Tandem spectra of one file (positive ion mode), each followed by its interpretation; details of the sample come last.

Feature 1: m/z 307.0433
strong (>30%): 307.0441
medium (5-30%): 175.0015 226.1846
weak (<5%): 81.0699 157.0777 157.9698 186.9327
Mass differences fit C5H8O4 to 175.0015. Small ions: 81.0699 C6H9+. No confident formula. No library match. RT = 7.9 min

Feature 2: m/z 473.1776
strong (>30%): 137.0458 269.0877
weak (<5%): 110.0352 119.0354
Small ions: 137.0458 C5H5N4O+. Tentative formulas, best first: C21H25N6O7+ (score 0.11, explains 95%). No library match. RT = 7.9 min

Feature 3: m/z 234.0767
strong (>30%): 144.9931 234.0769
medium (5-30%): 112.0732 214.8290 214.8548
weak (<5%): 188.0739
Ion formula probably C7H17NNaO4S+. RT = 8.3 min.
Peak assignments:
- m/z 234.0769 precursor
- m/z 144.9931 C3H6NaO3S+ (loss of C4H11NO)
- m/z 112.0732 C4H11NNaO+ (loss of C3H6O3S)
Ranked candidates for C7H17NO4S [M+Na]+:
- C[N+](C)(CCO)CCCS(=O)(=O)[O-] (12%)
- 3-[[(2S)-1-hydroxybutan-2-yl]amino]propane-1-sulfonic acid, CCC(CO)NCCCS(=O)(=O)O (4%)
- none of these (84%)

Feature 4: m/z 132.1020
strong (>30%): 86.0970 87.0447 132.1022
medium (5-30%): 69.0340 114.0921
Likely formula C6H13NO2 ([M+H]+, ion C6H14NO2+). RT = 8.4 min.
Peak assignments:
- m/z 132.1022 precursor
- m/z 114.0921 C6H12NO+ (loss of H2O)
- m/z 87.0447 C4H7O2+ (loss of C2H7N)
- m/z 86.0970 C5H12N+ (loss of CH2O2)
- m/z 69.0340 C4H5O+ (loss of C2H9NO)

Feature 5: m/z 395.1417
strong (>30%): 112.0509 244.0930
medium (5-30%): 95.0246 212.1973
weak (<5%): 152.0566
Small ions: 112.0509 C4H6N3O+, 95.0246 C4H3N2O+. No confident formula. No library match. RT = 8.4 min

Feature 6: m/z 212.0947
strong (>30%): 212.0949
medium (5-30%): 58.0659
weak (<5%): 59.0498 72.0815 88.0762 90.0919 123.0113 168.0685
The ion is C7H18NO4S+. RT = 9.2 min.
Peak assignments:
- m/z 212.0949 precursor
- m/z 168.0685 C5H14NO3S+ (loss of C2H4O)
- m/z 123.0113 C3H7O3S+ (loss of C4H11NO)
- m/z 90.0919 C4H12NO+ (loss of C3H6O3S)
- m/z 88.0762 C4H10NO+ (loss of C3H8O3S)
- m/z 72.0815 C4H10N+ (loss of C3H8O4S)
- m/z 59.0498 C3H7O+ (loss of C4H11NO3S)
- m/z 58.0659 C3H8N+ (loss of C4H10O4S)
Ranked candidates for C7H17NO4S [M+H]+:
- C[N+](C)(CCO)CCCS(=O)(=O)[O-] (30%)
- none of these (70%)

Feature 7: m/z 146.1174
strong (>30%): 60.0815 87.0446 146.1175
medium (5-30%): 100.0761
[M]+ of C7H16NO2; best candidate, uncertain: Deoxycarnitine, C[N+](C)(C)CCCC(=O)O. RT = 9.7 min.
Peak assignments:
- m/z 146.1175 precursor
- m/z 100.0761 C5H10NO+ (loss of C2H6O)
- m/z 87.0446 C4H7O2+ (loss of C3H9N)
- m/z 60.0815 C3H10N+ (loss of C4H6O2)
Ranked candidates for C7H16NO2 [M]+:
- Deoxycarnitine, C[N+](C)(C)CCCC(=O)O (61%)
- Acetylcholine, CC(=O)OCC[N+](C)(C)C (10%)
- none of these (29%)

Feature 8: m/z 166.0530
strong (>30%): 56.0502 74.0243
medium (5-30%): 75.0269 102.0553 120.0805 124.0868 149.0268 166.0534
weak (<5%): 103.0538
Likely Methionine sulfoxide, C[S+]([O-])CCC(N)C(=O)O (C5H11NO3S, [M+H]+). Class: Carboxylic acids and derivatives. RT = 9.9 min.
Peak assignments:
- m/z 166.0534 precursor
- m/z 149.0268 C5H9O3S+ (loss of NH3)
- m/z 102.0553 C4H8NO2+ (piece *CCC(N)C(=O)O)
- m/z 74.0243 C2H4NO2+ (loss of C3H8OS)
- m/z 56.0502 C3H6N+ (loss of C2H6O3S)
Ranked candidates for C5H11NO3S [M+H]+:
- Methionine sulfoxide, C[S+]([O-])CCC(N)C(=O)O (86%)
- none of these (14%)

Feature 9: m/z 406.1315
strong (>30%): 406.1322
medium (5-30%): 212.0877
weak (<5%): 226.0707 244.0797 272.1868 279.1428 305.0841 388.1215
The ion is C14H25NNaO11+. A better scan would help confirm this. RT = 10.1 min

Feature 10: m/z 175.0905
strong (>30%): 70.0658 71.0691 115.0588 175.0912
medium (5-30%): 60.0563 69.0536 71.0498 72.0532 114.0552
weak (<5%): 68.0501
The ion is C6H12N3O3+. What was isolated is the M+1 isotope of that ion. RT = 10.6 min

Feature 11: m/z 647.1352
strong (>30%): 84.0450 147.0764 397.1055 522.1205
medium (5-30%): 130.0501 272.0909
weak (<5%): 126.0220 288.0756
Small ions: 147.0764 C5H11N2O3+, 130.0501 C5H8NO3+, 84.0450 C4H6NO+. No confident formula. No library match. RT = 11.5 min

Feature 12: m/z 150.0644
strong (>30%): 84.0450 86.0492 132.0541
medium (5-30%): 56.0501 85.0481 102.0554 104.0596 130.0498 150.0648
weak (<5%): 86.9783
Mass differences fit H2O to 132.0541, CH2O2 to 104.0596, CH2O2 + H2O to 86.0492. Small ions: 102.0554 C4H8NO2+, 84.0450 C4H6NO+, 56.0501 C3H6N+. No confident formula. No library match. RT = 11.7 min

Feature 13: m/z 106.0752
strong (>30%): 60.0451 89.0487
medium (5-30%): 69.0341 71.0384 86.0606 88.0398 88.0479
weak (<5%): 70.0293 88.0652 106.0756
Mass differences fit NH3 to 89.0487, H2O + NH3 to 71.0384. No confident formula. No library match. RT = 11.9 min

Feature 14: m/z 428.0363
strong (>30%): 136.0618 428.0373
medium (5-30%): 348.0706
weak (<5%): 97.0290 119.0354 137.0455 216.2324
[M+H]+ of C10H15N5O10P2; best candidate, uncertain: Adenosine 5'-diphosphate, Nc1ncnc2c1ncn2C1OC(COP(=O)(O)OP(=O)(O)O)C(O)C1O. RT = 12.0 min.
Peak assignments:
- m/z 428.0373 precursor
- m/z 348.0706 C10H15N5O7P+ (loss of HPO3)
- m/z 136.0618 C5H6N5+
- m/z 119.0354 C5H3N4+
Ranked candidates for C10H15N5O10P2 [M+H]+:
- Adenosine 5'-diphosphate, Nc1ncnc2c1ncn2C1OC(COP(=O)(O)OP(=O)(O)O)C(O)C1O (69%)
- Adenosine 3',5'-diphosphate, Nc1ncnc2c1ncn2C1OC(COP(=O)(O)O)C(OP(=O)(O)O)C1O (5%)
- none of these (26%)

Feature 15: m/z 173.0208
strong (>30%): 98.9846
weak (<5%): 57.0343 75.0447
[M+H]+ of C3H9O6P; best candidate, uncertain: Glycerol 3-phosphate, O=P(O)(O)OCC(O)CO. RT = 12.0 min.
Peak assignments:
- m/z 98.9846 H4O4P+ (loss of C3H6O2)
Ranked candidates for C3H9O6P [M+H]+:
- Glycerol 3-phosphate, O=P(O)(O)OCC(O)CO (52%)
- Glycerol 2-phosphate, O=P(O)(O)OC(CO)CO (13%)
- none of these (35%)

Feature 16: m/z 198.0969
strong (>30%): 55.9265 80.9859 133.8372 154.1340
Ion formula probably C6H16NO6+. Some main peaks are unassigned, so the spectrum may be mixed. RT = 13.5 min

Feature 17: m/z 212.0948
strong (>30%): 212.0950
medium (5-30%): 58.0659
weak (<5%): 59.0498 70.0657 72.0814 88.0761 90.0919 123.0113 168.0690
The ion is C7H18NO4S+. Class: Organic sulfonic acids and derivatives. RT = 15.6 min.
Peak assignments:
- m/z 212.0950 precursor
- m/z 168.0690 C5H14NO3S+ (loss of C2H4O)
- m/z 123.0113 C3H7O3S+ (loss of C4H11NO)
- m/z 90.0919 C4H12NO+ (loss of C3H6O3S)
- m/z 88.0761 C4H10NO+ (loss of C3H8O3S)
- m/z 72.0814 C4H10N+ (loss of C3H8O4S)
- m/z 70.0657 C4H8N+ (loss of C3H10O4S)
- m/z 59.0498 C3H7O+ (loss of C4H11NO3S)
- m/z 58.0659 C3H8N+ (loss of C4H10O4S)
Ranked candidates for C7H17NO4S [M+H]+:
- C[N+](C)(CCO)CCCS(=O)(=O)[O-] (30%)
- none of these (70%)

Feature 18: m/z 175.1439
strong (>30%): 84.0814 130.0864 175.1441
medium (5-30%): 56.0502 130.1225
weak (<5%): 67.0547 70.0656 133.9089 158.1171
Likely N6,N6-Dimethyllysine, CN(C)CCCCC(N)C(=O)O (C8H18N2O2, [M+H]+). RT = 15.8 min.
Peak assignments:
- m/z 175.1441 precursor
- m/z 130.1225 C7H16NO+ (loss of CH3NO)
- m/z 130.0864 C6H12NO2+ (loss of C2H7N)
- m/z 84.0814 C5H10N+ (loss of C3H9NO2)
- m/z 67.0547 C5H7+ (loss of C3H12N2O2)
- m/z 56.0502 C3H6N+ (loss of C5H13NO2)
Ranked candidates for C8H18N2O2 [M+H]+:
- N6,N6-Dimethyllysine, CN(C)CCCCC(N)C(=O)O (79%)
- none of these (21%)

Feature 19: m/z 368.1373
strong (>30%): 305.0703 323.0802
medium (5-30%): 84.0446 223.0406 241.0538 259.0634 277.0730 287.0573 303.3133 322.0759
Ion formula probably C13H23N2O10+. What was isolated is the M+1 isotope of that ion. RT = 17.0 min

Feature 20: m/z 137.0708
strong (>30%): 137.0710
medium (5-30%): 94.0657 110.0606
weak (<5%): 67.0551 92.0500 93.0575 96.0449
Likely 1-Methylnicotinamide, C[n+]1cccc(C(N)=O)c1 (C7H9N2O, [M]+). RT = 18.0 min.
Peak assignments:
- m/z 137.0710 precursor
- m/z 110.0606 C6H8NO+ (loss of HCN)
- m/z 96.0449 C5H6NO+ (loss of C2H3N)
- m/z 94.0657 C6H8N+ (loss of HNCO)
- m/z 92.0500 C6H6N+ (loss of CH3NO)
- m/z 67.0551 C5H7+ (loss of C2H2N2O)
Ranked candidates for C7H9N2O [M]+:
- 1-Methylnicotinamide, C[n+]1cccc(C(N)=O)c1 (89%)
- none of these (11%)

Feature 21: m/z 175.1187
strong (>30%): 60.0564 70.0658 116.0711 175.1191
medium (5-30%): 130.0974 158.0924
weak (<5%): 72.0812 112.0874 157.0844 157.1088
Tentatively Arginine, NC(N)=NCCCC(N)C(=O)O or a related isomer (C6H14N4O2, [M+H]+). RT = 19.6 min.
Peak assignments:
- m/z 175.1191 precursor
- m/z 158.0924 C6H12N3O2+ (loss of NH3)
- m/z 157.1088 C6H13N4O+ (loss of H2O)
- m/z 130.0974 C5H12N3O+ (loss of CH3NO)
- m/z 116.0711 C5H10NO2+ (loss of CH5N3)
- m/z 112.0874 C5H10N3+ (loss of CH5NO2)
- m/z 70.0658 C4H8N+ (loss of C2H7N3O2)
Ranked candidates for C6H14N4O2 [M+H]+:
- Arginine, NC(N)=NCCCC(N)C(=O)O (35%)
- none of these (65%)

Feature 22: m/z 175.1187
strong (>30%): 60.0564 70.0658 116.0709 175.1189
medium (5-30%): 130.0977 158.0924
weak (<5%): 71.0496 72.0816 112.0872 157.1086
Tentatively Arginine, NC(N)=NCCCC(N)C(=O)O or a related isomer (C6H14N4O2, [M+H]+). RT = 20.9 min.
Peak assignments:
- m/z 175.1189 precursor
- m/z 158.0924 C6H12N3O2+ (loss of NH3)
- m/z 157.1086 C6H13N4O+ (loss of H2O)
- m/z 130.0977 C5H12N3O+ (loss of CH3NO)
- m/z 116.0709 C5H10NO2+ (loss of CH5N3)
- m/z 112.0872 C5H10N3+ (loss of CH5NO2)
- m/z 72.0816 C4H10N+ (loss of C2H5N3O2)
- m/z 70.0658 C4H8N+ (loss of C2H7N3O2)
Ranked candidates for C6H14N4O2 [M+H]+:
- Arginine, NC(N)=NCCCC(N)C(=O)O (38%)
- none of these (62%)

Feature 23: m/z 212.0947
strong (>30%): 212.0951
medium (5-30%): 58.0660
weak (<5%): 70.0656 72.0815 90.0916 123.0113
Tentatively C[N+](C)(CCO)CCCS(=O)(=O)[O-] or a related isomer (C7H17NO4S, [M+H]+). RT = 24.6 min.
Peak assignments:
- m/z 212.0951 precursor
- m/z 123.0113 C3H7O3S+ (loss of C4H11NO)
- m/z 90.0916 C4H12NO+ (loss of C3H6O3S)
- m/z 72.0815 C4H10N+ (loss of C3H8O4S)
- m/z 70.0656 C4H8N+ (loss of C3H10O4S)
- m/z 58.0660 C3H8N+ (loss of C4H10O4S)
Ranked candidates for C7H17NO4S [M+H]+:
- C[N+](C)(CCO)CCCS(=O)(=O)[O-] (41%)
- none of these (59%)

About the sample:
Sample origin: Mus musculus
Acquired on: Thermo Q Exactive HF hybrid Orbitrap
Preparation in this study: Retinas (six pooled per replicate) bead-homogenized, extracted with 80% methanol, dried, reconstituted in water; HILIC (SeQuant ZIC-pHILIC) LC-MS/MS on Q Exactive HF Orbitrap.
This injection: health: hyperglycemia-associated retinopathy (phase I ROP model); treatment: streptozotocin 50 mg/kg/day i.p. P1-P9; method: HILIC; SeQuant ZIC-pHILIC (150 x 2.1mm, 5um); time: postnatal day 10; strain: C57BL/6J; extract: 80% methanol; material: Retina
Dataset: Postnatal hyperglycemia alters amino acid profile in retinas
